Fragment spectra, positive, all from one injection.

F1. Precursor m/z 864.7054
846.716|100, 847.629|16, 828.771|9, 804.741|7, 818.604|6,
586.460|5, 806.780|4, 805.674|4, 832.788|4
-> Ion formula probably C55H94NO6+. Much of the strong signal is not assigned to this ion. Retention time: 15.5 min.

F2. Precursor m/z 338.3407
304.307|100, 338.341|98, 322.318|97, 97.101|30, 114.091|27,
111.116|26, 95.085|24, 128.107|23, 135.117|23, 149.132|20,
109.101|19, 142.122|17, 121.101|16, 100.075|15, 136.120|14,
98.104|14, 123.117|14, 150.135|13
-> Ion formula C22H44NO+; adduct and structure open. Retention time: 14.3 min.
Peak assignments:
  338.341 C22H44NO+ (precursor)
  149.132 C11H17+
  142.122 C8H16NO+
  135.117 C10H15+
  128.107 C7H14NO+
  123.117 C9H15+
  121.101 C9H13+
  114.091 C6H12NO+
  111.116 C8H15+
  109.101 C8H13+
  100.075 C5H10NO+
  97.101 C7H13+
  95.085 C7H11+

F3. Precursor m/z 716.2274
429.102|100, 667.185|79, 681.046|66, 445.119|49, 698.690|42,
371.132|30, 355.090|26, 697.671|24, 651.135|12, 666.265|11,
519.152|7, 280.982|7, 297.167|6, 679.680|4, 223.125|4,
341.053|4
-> Likely siloxane background ion. This scan alone may not settle the call. Retention time: 15.5 min.

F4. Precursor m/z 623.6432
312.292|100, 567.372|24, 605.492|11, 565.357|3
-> Ion formula probably C40H83N2O2+. Retention time: 14.7 min.

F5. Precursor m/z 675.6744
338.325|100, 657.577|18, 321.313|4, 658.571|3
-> Ion formula probably C44H87N2O2+. Another ion of the same compound would help confirm this. Much of the strong signal is not assigned to this ion. Retention time: 14.4 min.

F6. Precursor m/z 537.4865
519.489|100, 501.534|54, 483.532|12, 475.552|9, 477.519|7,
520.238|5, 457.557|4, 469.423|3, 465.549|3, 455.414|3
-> Ion formula C34H65O4+; adduct and structure open. This scan alone may not settle the call. Much of the strong signal is not assigned to this ion. Retention time: 14.6 min.

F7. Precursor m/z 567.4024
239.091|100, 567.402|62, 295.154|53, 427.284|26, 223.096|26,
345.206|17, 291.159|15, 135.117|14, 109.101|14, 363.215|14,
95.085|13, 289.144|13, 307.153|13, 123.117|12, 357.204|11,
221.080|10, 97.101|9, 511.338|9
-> Tentatively Furoadhyperforin B, CCC(C)C(=O)C12C(=O)C3=C(OC(C(C)(C)O)C3)C(CC=C(C)C)(CC(CC=C(C)C)C1(C)CCC=C(C)C)C2=O or a related isomer (C36H54O5, [M+H]+). Retention time: 15.6 min.
Peak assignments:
  567.402 C36H55O5+ (precursor)
  511.338 C32H47O5+ loss of C4H8
  427.284 C27H39O4+
  363.215 C21H31O5+
  357.204 C22H29O4+
  345.206 C21H29O4+
  307.153 C17H23O5+
  295.154 C16H23O5+
  291.159 C17H23O4+
  289.144 C17H21O4+
  239.091 C12H15O5+
  223.096 C12H15O4+
  221.080 C12H13O4+
  135.117 C10H15+
  123.117 C9H15+
  109.101 C8H13+
  97.101 C7H13+
  95.085 C7H11+

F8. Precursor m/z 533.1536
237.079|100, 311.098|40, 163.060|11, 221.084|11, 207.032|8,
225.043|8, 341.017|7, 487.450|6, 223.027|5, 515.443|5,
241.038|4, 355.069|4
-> Candidate ion formulas, none certain: C19H35O13P2+ (86% of fragment height). Retention time: 14.8 min.

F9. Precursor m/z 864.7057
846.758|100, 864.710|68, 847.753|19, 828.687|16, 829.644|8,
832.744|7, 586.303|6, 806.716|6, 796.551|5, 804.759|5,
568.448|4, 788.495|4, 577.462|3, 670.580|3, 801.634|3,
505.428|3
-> Ion formula probably C55H94NO6+. Much of the strong signal is not assigned to this ion. Retention time: 15.0 min.

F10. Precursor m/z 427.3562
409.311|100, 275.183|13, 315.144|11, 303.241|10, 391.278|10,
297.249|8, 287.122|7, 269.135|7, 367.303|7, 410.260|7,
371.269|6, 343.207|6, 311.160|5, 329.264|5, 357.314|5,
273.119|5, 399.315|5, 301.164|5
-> Ion formula C29H47O2+; adduct and structure open. This scan alone may not settle the call. Much of the strong signal is not assigned to this ion. Retention time: 14.8 min.

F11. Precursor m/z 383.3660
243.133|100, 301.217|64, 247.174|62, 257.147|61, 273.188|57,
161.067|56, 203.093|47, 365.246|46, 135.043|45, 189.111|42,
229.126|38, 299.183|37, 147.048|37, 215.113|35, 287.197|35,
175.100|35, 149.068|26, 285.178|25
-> Ion formula C28H47+; adduct and structure open. This scan alone may not settle the call. Much of the strong signal is not assigned to this ion. Retention time: 14.9 min.

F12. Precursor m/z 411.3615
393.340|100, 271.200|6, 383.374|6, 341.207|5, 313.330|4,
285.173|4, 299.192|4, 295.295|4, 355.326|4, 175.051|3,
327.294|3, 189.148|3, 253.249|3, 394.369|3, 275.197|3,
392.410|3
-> Ion formula probably C29H47O+. This scan alone may not settle the call. Much of the strong signal is not assigned to this ion. Retention time: 14.7 min.

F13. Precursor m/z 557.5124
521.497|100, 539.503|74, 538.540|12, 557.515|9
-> Ion formula probably C34H69O5+. Retention time: 15.3 min.

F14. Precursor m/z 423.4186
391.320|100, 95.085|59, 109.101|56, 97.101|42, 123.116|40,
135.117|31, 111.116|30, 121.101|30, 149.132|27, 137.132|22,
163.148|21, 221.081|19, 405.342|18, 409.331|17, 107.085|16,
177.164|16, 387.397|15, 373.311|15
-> Mass differences fit 2 H2O to 387.397. Fragments with one fitting formula: 163.148 C12H19+, 149.132 C11H17+, 137.132 C10H17+, 135.117 C10H15+, 123.116 C9H15+, 121.101 C9H13+, 111.116 C8H15+, 109.101 C8H13+, 107.085 C8H11+, 97.101 C7H13+, 95.085 C7H11+. Retention time: 14.5 min.

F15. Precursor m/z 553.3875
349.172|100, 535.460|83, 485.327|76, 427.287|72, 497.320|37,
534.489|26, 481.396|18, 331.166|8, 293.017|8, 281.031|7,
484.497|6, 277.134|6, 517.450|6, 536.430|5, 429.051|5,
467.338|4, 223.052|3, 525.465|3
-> Ion formula probably C35H53O5+. This scan alone may not settle the call. Much of the strong signal is not assigned to this ion. Retention time: 15.2 min.

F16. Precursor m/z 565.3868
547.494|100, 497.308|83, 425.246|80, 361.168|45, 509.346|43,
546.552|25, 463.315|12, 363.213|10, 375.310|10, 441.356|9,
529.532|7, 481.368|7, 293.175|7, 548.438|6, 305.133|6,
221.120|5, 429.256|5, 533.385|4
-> Ion formula probably C36H53O5+. This scan alone may not settle the call. Much of the strong signal is not assigned to this ion. Retention time: 15.4 min.

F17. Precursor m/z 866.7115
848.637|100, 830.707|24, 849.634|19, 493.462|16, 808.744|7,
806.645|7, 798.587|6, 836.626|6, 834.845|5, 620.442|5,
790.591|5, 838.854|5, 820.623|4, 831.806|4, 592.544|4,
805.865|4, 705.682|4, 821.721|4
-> Ion formula probably C55H94NO6+. The selected precursor is its M+2 isotope peak. Retention time: 15.4 min.

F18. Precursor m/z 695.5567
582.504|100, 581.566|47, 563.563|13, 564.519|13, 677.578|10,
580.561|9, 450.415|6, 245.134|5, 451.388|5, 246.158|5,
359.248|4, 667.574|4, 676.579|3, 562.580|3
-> Likely inorganic or metal-containing ion. Retention time: 14.2 min.

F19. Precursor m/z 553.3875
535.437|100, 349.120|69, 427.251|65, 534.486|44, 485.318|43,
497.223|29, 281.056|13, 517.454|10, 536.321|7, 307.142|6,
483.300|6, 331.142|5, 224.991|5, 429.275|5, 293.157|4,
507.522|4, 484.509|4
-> Ion formula probably C35H53O5+. This scan alone may not settle the call. Much of the strong signal is not assigned to this ion. Retention time: 14.5 min.

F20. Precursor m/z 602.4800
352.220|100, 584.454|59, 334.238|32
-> Ion formula probably C34H68NO5S+. This scan alone may not settle the call. Much of the strong signal is not assigned to this ion. Retention time: 14.7 min.

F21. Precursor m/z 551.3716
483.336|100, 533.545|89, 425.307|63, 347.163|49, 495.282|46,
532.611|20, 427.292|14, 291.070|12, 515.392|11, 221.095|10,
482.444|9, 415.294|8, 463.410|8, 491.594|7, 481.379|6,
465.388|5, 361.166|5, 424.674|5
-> Ion formula probably C35H51O5+. This scan alone may not settle the call. Much of the strong signal is not assigned to this ion. Retention time: 14.4 min.

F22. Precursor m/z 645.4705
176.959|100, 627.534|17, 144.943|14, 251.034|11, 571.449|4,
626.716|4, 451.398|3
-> Ion formula probably C39H65O7+. This scan alone may not settle the call. Much of the strong signal is not assigned to this ion. Retention time: 14.9 min.

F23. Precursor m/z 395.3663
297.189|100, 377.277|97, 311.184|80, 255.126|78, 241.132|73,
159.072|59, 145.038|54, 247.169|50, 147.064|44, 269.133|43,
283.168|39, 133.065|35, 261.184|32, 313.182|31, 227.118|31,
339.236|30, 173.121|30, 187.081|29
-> Ion formula probably C29H47+. This scan alone may not settle the call. Much of the strong signal is not assigned to this ion. Retention time: 15.0 min.

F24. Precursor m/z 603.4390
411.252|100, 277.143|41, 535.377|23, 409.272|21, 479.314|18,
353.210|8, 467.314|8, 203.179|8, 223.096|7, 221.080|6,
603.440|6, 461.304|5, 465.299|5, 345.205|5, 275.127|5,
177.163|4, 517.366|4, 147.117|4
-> Ion formula probably C40H59O4+. Retention time: 15.4 min.
Peak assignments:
  603.440 C40H59O4+ (precursor)
  535.377 C35H51O4+ loss of C5H8
  479.314 C31H43O4+
  467.314 C30H43O4+
  465.299 C30H41O4+
  461.304 C31H41O3+
  411.252 C26H35O4+
  409.272 C27H37O3+
  353.210 C23H29O3+
  345.205 C21H29O4+
  277.143 C16H21O4+
  275.127 C16H19O4+
  223.096 C12H15O4+
  221.080 C12H13O4+
  203.179 C15H23+
  177.163 C13H21+

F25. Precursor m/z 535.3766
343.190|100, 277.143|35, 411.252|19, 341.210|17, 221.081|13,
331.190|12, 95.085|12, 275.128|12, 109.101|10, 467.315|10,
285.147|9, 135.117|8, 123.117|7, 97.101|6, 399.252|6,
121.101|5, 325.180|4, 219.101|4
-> Ion formula probably C35H51O4+. Class: Prenol lipids. Retention time: 15.5 min.
Peak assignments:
  467.315 C30H43O4+ loss of C5H8
  411.252 C26H35O4+
  399.252 C25H35O4+
  343.190 C21H27O4+
  341.210 C22H29O3+
  331.190 C20H27O4+
  325.180 C21H25O3+
  285.147 C18H21O3+
  277.143 C16H21O4+
  275.128 C16H19O4+
  221.081 C12H13O4+
  219.101 C13H15O3+
  135.117 C10H15+
  123.117 C9H15+
  121.101 C9H13+
  109.101 C8H13+
  97.101 C7H13+
  95.085 C7H11+

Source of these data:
Source given for the study: soil microbial community
Acquired on: LTQ Orbitrap Velos Pro
Preparation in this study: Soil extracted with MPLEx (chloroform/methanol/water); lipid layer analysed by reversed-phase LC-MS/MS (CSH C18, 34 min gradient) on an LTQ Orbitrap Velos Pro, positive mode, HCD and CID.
Run details: time: 30 min after wet-up; treatment: rewetting with water to 19% gravimetric water; material: arid grassland soil; method: LC-MS/MS positive mode, reversed-phase lipidomics
Project: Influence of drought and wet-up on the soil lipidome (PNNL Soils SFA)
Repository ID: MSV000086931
